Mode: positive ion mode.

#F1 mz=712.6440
411.3482|737 <C25H47O4+>
439.3800|778 <C27H51O4+>
440.0643|35
551.5590|138 <C40H71+>
579.5631|999
580.3003|54
Composition C43H86NO6+; not identified further. Likely class: Glycerolipids. This scan alone may not settle the call. Eluted at 4033 s.

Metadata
Source: Mus musculus
Acquired on: LTQ Orbitrap Velos
Method: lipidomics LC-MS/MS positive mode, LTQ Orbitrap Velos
Time: 4 days
Material: lung
Study: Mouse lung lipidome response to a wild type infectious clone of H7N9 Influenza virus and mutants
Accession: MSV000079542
